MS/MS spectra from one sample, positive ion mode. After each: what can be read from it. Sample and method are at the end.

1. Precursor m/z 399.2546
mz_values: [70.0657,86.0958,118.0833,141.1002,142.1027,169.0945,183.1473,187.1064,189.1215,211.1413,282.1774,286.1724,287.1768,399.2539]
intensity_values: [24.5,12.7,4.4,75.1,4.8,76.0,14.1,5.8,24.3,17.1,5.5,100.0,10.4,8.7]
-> By mass alone: 86.0958 C5H12N+, 70.0657 C4H8N+. Elutes at 173 s.

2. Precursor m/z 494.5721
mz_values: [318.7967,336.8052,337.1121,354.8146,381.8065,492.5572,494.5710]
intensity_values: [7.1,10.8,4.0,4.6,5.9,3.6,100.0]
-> Likely inorganic or metal-containing ion. Elutes at 582 s.

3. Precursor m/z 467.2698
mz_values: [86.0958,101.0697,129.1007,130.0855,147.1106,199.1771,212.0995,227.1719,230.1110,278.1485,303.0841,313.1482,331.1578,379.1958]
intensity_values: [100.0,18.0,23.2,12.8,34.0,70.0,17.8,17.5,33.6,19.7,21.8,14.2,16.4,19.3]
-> By mass alone: 101.0697 C4H9N2O+, 86.0958 C5H12N+. Elutes at 177 s.

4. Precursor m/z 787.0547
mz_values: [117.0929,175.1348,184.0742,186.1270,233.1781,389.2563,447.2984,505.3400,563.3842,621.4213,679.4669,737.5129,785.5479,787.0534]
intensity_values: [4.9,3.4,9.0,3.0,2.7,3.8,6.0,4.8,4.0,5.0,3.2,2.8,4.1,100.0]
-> By mass alone: 117.0929 C6H13O2+. Elutes at 575 s.

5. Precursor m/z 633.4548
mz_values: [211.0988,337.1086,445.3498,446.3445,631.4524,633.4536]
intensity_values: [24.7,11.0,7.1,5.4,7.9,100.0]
annotation: ["C11H15O4+",null,null,null,null,"precursor"]
-> Ion C39H62NaO5+, likely [M+Na]+ of C39H62O5; structure open. Another ion of the same compound would help confirm this. Elutes at 582 s.

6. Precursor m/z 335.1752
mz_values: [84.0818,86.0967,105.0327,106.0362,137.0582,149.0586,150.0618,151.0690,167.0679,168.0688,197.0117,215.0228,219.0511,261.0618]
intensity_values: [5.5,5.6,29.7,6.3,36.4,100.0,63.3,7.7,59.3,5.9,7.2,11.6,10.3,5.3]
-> By mass alone: 86.0967 C5H12N+, 84.0818 C5H10N+. Elutes at 142 s.

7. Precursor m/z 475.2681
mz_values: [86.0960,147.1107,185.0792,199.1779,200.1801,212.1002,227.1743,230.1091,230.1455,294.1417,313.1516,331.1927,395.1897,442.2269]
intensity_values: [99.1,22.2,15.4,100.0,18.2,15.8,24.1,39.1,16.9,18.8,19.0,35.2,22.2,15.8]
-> By mass alone: 86.0960 C5H12N+. Elutes at 154 s.

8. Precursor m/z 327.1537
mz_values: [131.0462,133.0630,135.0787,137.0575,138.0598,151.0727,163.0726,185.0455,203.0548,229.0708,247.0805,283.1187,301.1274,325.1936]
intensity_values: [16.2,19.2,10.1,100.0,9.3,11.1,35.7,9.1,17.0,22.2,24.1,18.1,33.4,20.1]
annotation: ["C4H7N2O3+ (loss of C11H16O3)",null,null,"C3H9N2O4+ (loss of C12H14O2)",null,"C4H11N2O4+ (loss of C11H12O2)","C5H11N2O4+ (loss of C10H12O2)","C8H9O5+ (loss of C7H14N2O)","C8H11O6+ (loss of C7H12N2)","C10H13O6+ (loss of C5H10N2)",null,"C14H19O6+ (loss of CH4N2)",null,null]
-> Tentative composition C15H23N2O6+. Another ion of the same compound would help confirm this. Elutes at 205 s.

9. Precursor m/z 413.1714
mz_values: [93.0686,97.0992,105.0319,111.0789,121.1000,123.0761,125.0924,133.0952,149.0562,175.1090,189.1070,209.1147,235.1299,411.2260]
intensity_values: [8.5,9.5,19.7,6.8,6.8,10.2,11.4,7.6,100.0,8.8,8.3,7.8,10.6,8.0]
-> No annotation. Elutes at 287 s.

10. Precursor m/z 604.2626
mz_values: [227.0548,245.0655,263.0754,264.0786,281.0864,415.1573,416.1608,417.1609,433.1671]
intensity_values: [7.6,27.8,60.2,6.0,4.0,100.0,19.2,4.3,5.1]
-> Formula candidates: C27H42NO14+ (score 0.20, explains 98%). Elutes at 213 s.

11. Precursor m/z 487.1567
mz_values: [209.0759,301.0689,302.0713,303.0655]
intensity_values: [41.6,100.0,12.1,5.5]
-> Formula candidates: C20H27N2O12+ (score 0.23, explains 87%). Elutes at 159 s.

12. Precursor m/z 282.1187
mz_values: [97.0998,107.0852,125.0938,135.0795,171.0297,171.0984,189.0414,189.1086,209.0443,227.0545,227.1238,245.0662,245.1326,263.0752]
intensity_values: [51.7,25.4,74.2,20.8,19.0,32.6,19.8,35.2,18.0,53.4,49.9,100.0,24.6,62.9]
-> By mass alone: 97.0998 C7H13+. Elutes at 207 s.

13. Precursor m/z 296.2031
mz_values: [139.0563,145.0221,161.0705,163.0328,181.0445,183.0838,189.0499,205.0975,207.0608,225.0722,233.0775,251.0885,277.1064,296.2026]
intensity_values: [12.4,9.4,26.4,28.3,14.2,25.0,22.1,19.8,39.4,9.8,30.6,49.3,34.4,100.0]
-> Unassigned. Elutes at 450 s.

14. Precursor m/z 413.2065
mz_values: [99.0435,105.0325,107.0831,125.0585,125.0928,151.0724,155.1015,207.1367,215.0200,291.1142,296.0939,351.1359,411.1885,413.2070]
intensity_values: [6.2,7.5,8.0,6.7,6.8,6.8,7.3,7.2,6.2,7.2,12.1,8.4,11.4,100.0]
annotation: ["C5H7O2+","C7H5O+","C3H11N2O2+","C7H9O2+",null,"C4H11N2O4+",null,null,null,null,"C14H18NO4S+ (loss of C6H15NO)","C17H23N2O4S+ (loss of C3H10O)",null,"precursor"]
-> Tentatively latrunculin B, CC1=CC(=O)OC2CC(CCC(C)C=CCC1)OC(O)(C1CSC(=O)N1)C2 or a related isomer (C20H29NO5S, [M+NH4]+). A better scan would help confirm this. Elutes at 266 s.
Possible structures for C20H29NO5S [M+NH4]+ (probability): 30% latrunculin B, CC1=CC(=O)OC2CC(CCC(C)C=CCC1)OC(O)(C1CSC(=O)N1)C2 | 3% COC1(C2CSC(=O)N2)CC2CC(CCCC=CCCC(C)=CC(=O)O2)O1 | 3% CC1(C)C=CCCC=CC(=O)OC2CC(CC1)OC(O)(C1CSC(=O)N1)C2 | 64% something else

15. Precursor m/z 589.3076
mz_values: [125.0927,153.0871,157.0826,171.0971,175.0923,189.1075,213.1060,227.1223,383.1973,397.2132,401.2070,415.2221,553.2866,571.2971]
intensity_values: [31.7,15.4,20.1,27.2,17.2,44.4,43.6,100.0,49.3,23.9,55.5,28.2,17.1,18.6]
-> Mass differences fit H2O to 571.2971, 2 H2O to 553.2866. Elutes at 338 s.

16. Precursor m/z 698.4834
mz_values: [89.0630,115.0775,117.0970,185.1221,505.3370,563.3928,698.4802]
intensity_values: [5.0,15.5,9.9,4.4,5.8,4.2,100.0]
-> Tentative composition C38H69NO8P+. A better scan would help confirm this. Elutes at 549 s.

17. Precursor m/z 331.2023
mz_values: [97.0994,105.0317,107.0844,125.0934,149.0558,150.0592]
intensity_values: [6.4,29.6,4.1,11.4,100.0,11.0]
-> Formula candidates: C15H33NaO4P+ (score 0.09, explains 86%). Elutes at 318 s.

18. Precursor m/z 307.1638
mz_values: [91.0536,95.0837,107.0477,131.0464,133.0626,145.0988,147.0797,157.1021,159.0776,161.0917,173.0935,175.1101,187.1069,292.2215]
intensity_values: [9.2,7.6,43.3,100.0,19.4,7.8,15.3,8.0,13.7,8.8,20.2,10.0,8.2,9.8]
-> Formula candidates: C16H23N2O4+ (score 0.12, explains 92%). Elutes at 246 s.

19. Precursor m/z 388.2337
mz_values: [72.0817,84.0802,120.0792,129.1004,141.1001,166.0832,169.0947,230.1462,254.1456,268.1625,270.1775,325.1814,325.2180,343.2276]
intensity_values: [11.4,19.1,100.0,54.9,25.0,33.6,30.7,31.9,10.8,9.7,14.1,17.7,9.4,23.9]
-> By mass alone: 84.0802 C5H10N+, 72.0817 C4H10N+. Elutes at 208 s.

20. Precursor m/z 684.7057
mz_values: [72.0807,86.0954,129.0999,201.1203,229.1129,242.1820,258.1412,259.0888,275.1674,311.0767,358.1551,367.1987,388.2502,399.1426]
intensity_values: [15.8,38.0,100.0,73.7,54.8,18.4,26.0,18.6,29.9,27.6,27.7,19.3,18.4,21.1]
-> By mass alone: 86.0954 C5H12N+, 72.0807 C4H10N+. Elutes at 231 s.

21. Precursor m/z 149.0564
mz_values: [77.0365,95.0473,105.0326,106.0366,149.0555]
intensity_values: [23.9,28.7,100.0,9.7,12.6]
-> Tentative composition C4H9N2O4+. May be an in-source fragment. Some main peaks are unassigned, so the spectrum may be mixed. Elutes at 276 s.

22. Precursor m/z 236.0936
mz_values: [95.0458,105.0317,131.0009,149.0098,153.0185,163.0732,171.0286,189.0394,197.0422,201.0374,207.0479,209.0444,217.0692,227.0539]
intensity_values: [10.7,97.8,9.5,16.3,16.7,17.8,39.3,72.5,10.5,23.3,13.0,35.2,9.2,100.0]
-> Reads as calcium adduct ion (CaC11H18NO2+). Elutes at 294 s.

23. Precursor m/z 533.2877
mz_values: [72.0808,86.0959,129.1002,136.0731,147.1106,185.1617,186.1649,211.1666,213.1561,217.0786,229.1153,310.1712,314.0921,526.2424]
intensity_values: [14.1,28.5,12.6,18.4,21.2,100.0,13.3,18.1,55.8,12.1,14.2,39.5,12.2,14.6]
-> By mass alone: 86.0959 C5H12N+, 72.0808 C4H10N+. Elutes at 198 s.

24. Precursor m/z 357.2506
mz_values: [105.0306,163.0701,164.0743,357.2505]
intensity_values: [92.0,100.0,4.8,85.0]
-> Formula candidates: C17H33N4O4+ (score 0.12, explains 70%). Elutes at 396 s.

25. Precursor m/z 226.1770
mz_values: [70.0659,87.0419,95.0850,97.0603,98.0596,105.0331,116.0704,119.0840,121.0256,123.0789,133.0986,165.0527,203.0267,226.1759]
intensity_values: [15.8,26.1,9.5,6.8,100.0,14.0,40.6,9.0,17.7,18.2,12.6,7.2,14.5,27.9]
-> No confident match or formula. Elutes at 190 s.

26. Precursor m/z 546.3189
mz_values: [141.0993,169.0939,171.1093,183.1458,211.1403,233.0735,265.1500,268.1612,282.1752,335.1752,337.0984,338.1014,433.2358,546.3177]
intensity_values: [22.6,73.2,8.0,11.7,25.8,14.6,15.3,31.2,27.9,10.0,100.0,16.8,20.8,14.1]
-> Not annotated. Elutes at 221 s.

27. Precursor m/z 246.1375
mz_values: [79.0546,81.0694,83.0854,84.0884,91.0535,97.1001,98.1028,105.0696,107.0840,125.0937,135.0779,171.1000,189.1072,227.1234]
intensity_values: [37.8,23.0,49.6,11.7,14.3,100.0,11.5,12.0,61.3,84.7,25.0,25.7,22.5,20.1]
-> By mass alone: 97.1001 C7H13+, 83.0854 C6H11+. Elutes at 207 s.

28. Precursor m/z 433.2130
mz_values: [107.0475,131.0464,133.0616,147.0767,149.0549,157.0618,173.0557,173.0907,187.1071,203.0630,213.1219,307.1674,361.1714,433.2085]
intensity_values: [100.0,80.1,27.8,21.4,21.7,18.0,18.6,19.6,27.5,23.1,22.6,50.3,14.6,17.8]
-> Formula candidates: C26H29N2O4+ (score 0.19, explains 96%). Elutes at 246 s.

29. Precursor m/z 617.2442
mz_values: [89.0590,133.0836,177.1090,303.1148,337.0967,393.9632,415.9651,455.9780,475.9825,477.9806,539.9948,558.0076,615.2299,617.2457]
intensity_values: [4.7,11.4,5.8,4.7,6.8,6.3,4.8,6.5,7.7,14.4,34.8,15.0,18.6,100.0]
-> By mass alone: 89.0590 C4H9O2+. Elutes at 246 s.

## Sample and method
Sample origin: Homo sapiens
Instrument: maXis
Preparation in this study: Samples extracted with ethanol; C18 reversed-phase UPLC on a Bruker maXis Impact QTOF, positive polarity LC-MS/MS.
Material: oral cavity swab
Clinical group: healthy late preterm infant
Method: C18 RP-UPLC maXis Impact positive mode
